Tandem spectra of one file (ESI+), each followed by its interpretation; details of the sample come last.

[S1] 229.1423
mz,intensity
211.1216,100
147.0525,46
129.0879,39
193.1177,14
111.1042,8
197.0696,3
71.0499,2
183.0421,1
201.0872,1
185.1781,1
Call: Composition C12H21O4+; not identified further. This scan alone may not settle the call. Some main peaks are unassigned, so the spectrum may be mixed. Retention time: 6 s.

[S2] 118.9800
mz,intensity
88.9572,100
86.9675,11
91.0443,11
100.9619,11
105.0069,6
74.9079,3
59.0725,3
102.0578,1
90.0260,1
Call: Reads as inorganic or metal-containing ion. This scan alone may not settle the call. Confidence 0.78. Retention time: 12 s.

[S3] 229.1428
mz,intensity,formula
211.1333,100,C12H19O3+ loss of H2O
147.0731,49,
129.0636,36,
193.1103,11,
111.0915,7,
141.0715,6,
197.0406,3,
101.0930,3,
201.1163,2,
183.1015,2,
185.0780,2,
117.1019,1,
198.9767,1,
187.1460,1,
Call: C12H21O4+; most likely C12H20O4 as [M+H]+. No structure assigned. Confidence 0.72. Retention time: 33 s.

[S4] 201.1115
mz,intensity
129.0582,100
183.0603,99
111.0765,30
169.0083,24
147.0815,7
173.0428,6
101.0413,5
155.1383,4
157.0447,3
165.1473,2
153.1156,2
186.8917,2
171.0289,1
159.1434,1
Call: Tentative composition C10H17O4+. This scan alone may not settle the call. Some main peaks are unassigned, so the spectrum may be mixed. Retention time: 33 s.

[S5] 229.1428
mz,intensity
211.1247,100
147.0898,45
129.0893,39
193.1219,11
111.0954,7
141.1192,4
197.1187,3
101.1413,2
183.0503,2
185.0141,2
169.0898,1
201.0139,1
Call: Tentative composition C12H21O4+. This scan alone may not settle the call. Some main peaks are unassigned, so the spectrum may be mixed. Retention time: 85 s.

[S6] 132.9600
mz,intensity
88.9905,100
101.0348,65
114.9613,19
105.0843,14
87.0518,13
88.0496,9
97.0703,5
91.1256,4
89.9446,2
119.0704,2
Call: Reads as inorganic or metal-containing ion. This scan alone may not settle the call. Confidence 0.78. Retention time: 85 s.

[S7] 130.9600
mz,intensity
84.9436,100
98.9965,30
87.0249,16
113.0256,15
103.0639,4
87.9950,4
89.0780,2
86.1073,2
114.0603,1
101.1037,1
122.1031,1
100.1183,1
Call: Reads as inorganic or metal-containing ion. This scan alone may not settle the call. Confidence 0.78. Retention time: 87 s.

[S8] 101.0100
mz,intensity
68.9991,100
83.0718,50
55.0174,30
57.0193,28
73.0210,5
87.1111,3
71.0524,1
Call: Reads as inorganic or metal-containing ion. This scan alone may not settle the call. Confidence 0.78. Retention time: 87 s.

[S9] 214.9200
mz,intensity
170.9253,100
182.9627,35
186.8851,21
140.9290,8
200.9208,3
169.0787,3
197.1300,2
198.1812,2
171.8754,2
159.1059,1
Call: Reads as inorganic or metal-containing ion. Confidence 0.80. Retention time: 94 s.

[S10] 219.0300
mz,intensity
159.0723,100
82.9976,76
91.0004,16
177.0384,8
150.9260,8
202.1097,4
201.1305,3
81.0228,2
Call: Reads as inorganic or metal-containing ion. This scan alone may not settle the call. Confidence 0.78. Retention time: 107 s.

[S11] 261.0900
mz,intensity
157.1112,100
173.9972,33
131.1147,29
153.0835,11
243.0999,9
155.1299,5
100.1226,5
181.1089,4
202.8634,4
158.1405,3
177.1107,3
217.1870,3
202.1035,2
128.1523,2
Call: [M+Na]+ of C8H18N2O4S, probably 4-(2-Hydroxyethyl)-1-piperazineethanesulfonic acid, O=S(=O)(O)CCN1CCN(CCO)CC1. Class: Diazinanes. This scan alone may not settle the call. Confidence 0.86. Retention time: 108 s.
Chance of each structure for C8H18N2O4S [M+Na]+: 4-(2-Hydroxyethyl)-1-piperazineethanesulfonic acid, O=S(=O)(O)CCN1CCN(CCO)CC1, p=86% | none of these, p=14%

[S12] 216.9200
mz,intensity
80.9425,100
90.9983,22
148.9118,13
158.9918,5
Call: Reads as inorganic or metal-containing ion. Confidence 0.65. Retention time: 108 s.

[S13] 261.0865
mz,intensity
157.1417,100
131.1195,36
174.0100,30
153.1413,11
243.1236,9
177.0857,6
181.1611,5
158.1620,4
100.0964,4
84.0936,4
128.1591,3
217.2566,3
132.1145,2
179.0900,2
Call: Composition C8H18N2NaO4S+; not identified further. This scan alone may not settle the call. Some main peaks are unassigned, so the spectrum may be mixed. Retention time: 111 s.

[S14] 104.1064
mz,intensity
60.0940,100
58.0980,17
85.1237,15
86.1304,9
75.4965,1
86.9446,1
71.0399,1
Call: Tentative composition C5H14NO+. Retention time: 112 s.

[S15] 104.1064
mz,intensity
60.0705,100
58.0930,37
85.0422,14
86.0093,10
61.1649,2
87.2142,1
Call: Tentative composition C5H14NO+. Some main peaks are unassigned, so the spectrum may be mixed. Retention time: 113 s.

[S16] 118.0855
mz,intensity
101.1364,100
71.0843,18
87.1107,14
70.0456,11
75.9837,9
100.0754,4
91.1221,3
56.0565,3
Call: Tentative composition C5H12NO2+. Some main peaks are unassigned, so the spectrum may be mixed. Retention time: 115 s.

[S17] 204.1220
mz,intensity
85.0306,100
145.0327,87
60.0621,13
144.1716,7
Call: Tentative composition C9H18NO4+. This scan alone may not settle the call. Some main peaks are unassigned, so the spectrum may be mixed. Retention time: 120 s.

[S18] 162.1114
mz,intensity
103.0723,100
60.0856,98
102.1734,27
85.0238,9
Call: Tentative composition C7H16NO3+. This scan alone may not settle the call. Some main peaks are unassigned, so the spectrum may be mixed. Retention time: 123 s.

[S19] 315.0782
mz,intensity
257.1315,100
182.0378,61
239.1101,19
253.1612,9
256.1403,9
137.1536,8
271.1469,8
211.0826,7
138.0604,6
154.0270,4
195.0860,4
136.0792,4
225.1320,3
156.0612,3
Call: Tentative composition C10H16N2NaO8+. This scan alone may not settle the call. Some main peaks are unassigned, so the spectrum may be mixed. Retention time: 124 s.

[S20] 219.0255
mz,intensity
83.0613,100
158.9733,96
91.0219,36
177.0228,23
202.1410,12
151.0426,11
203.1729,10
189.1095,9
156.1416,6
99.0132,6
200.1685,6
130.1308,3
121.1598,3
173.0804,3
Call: Reads as inorganic or metal-containing ion. This scan alone may not settle the call. Confidence 0.76. Retention time: 125 s.

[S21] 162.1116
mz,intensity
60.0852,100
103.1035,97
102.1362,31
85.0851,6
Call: Tentative composition C7H16NO3+. This scan alone may not settle the call. Some main peaks are unassigned, so the spectrum may be mixed. Retention time: 134 s.

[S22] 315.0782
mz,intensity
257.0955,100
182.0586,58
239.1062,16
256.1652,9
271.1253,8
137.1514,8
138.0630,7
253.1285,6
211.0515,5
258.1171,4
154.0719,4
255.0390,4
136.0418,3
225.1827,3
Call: Composition C10H16N2NaO8+; not identified further. This scan alone may not settle the call. Some main peaks are unassigned, so the spectrum may be mixed. Retention time: 168 s.

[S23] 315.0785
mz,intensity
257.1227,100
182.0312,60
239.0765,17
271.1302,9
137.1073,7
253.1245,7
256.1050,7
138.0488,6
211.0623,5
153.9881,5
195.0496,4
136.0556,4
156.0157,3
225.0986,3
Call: Tentative composition C10H16N2NaO8+. This scan alone may not settle the call. Some main peaks are unassigned, so the spectrum may be mixed. Retention time: 195 s.

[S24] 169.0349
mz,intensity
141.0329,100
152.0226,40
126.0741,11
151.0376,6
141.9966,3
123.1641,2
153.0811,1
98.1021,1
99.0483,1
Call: Tentative composition C5H5N4O3+. This scan alone may not settle the call. Some main peaks are unassigned, so the spectrum may be mixed. Retention time: 202 s.

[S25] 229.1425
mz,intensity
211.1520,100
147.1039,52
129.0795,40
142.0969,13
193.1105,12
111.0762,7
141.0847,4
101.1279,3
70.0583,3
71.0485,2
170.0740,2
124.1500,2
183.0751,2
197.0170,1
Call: Composition C12H21O4+; not identified further. This scan alone may not settle the call. Some main peaks are unassigned, so the spectrum may be mixed. Retention time: 291 s.

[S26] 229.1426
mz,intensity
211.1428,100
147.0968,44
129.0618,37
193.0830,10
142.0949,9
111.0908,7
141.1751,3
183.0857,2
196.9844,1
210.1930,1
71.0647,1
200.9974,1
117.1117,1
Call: Tentative composition C12H21O4+. This scan alone may not settle the call. Some main peaks are unassigned, so the spectrum may be mixed. Retention time: 319 s.

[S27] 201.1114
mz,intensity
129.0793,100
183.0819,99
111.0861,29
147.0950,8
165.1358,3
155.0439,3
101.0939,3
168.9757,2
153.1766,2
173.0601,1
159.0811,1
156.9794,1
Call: Tentative composition C10H17O4+. This scan alone may not settle the call. Some main peaks are unassigned, so the spectrum may be mixed. Retention time: 321 s.

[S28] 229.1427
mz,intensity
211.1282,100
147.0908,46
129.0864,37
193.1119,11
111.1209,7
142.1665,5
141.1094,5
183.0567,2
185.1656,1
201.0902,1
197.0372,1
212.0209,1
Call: Tentative composition C12H21O4+. This scan alone may not settle the call. Retention time: 347 s.

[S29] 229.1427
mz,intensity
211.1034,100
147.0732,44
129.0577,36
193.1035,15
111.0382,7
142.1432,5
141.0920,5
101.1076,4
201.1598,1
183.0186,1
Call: Tentative composition C12H21O4+. This scan alone may not settle the call. Some main peaks are unassigned, so the spectrum may be mixed. Retention time: 370 s.

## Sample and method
Organism: Homo sapiens
Instrument: LTQ Orbitrap Velos (Thermo Scientific)
Sample: material: maternal plasma
Data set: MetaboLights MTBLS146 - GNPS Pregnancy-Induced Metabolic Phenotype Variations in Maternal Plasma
